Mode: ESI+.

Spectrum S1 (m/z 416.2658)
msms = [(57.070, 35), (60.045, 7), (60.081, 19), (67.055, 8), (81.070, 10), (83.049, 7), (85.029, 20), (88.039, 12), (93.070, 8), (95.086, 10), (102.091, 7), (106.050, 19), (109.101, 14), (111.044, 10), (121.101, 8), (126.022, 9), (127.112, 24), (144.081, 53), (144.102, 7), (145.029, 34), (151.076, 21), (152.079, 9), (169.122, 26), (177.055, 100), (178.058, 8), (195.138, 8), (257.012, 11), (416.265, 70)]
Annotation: Best ion formula, uncertain: C21H38NO7+. A better scan would help confirm this. (p = 0.75). It comes off at 201 s.
Peak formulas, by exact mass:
m/z 57.070 C4H9+
m/z 67.055 C5H7+
m/z 81.070 C6H9+
m/z 83.049 C5H7O+
m/z 85.029 C4H5O2+
m/z 93.070 C7H9+
m/z 95.086 C7H11+
m/z 109.101 C8H13+
m/z 111.044 C6H7O2+
m/z 121.101 C9H13+
m/z 127.112 C8H15O+
m/z 145.029 C9H5O2+
m/z 151.076 C9H11O2+
m/z 169.122 C10H17O2+
m/z 177.055 C10H9O3+
m/z 195.138 C12H19O2+
m/z 416.265 C21H38NO7+ precursor

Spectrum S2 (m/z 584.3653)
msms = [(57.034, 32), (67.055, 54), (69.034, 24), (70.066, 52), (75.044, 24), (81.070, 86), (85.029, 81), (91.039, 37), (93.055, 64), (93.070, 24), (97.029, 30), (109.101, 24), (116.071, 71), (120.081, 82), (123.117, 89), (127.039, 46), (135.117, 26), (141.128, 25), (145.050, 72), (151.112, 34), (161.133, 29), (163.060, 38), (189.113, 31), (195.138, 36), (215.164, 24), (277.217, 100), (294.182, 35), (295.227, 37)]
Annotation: Best ion formula, uncertain: C27H54NO12+. (p = 0.74). It comes off at 201 s.
Peak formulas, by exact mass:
m/z 57.034 C3H5O+
m/z 67.055 C5H7+
m/z 69.034 C4H5O+
m/z 75.044 C3H7O2+
m/z 81.070 C6H9+
m/z 85.029 C4H5O2+
m/z 91.039 C3H7O3+
m/z 93.055 C3H9O3+
m/z 93.070 C7H9+
m/z 97.029 C5H5O2+
m/z 109.101 C8H13+
m/z 123.117 C9H15+
m/z 127.039 C6H7O3+
m/z 135.117 C10H15+
m/z 141.128 C9H17O+
m/z 145.050 C6H9O4+
m/z 151.112 C10H15O+
m/z 161.133 C12H17+
m/z 163.060 C6H11O5+
m/z 189.113 C9H17O4+
m/z 195.138 C12H19O2+
m/z 215.164 C12H23O3+
m/z 277.217 C18H29O2+
m/z 295.227 C18H31O3+

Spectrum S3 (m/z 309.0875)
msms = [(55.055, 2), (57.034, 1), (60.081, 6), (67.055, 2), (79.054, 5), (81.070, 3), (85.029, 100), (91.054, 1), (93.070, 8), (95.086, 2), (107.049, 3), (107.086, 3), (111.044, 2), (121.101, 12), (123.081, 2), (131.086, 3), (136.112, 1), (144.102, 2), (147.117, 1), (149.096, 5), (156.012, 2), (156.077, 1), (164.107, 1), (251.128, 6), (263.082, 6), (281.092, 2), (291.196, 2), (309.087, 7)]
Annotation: Tentatively Flazin, O=C(O)c1cc2c([nH]c3ccccc32)c(-c2ccc(CO)o2)n1 (C17H12N2O4, [M+H]+). A better scan would help confirm this. (p = 0.57). It comes off at 200 s.
Peak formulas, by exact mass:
m/z 79.054 C6H7+
m/z 85.029 C4H5O2+
m/z 263.082 C16H11N2O2+ (loss of CH2O2)
m/z 309.087 C17H13N2O4+ precursor
Possible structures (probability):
Flazin, O=C(O)c1cc2c([nH]c3ccccc32)c(-c2ccc(CO)o2)n1 as [M+H]+: 0.57
O=C(O)C(Cc1ccc(O)cc1)n1c(=O)[nH]c2ccccc2c1=O as [M+H-H2O]+: 0.03
none of these: 0.40

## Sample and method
Species: Mus musculus
MS platform: Q Exactive
Preparation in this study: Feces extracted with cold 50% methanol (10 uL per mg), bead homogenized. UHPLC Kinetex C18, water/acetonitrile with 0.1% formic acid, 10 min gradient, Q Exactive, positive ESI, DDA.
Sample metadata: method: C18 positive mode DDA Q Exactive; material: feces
Title: Maternal Infant Mouse Antibiotics
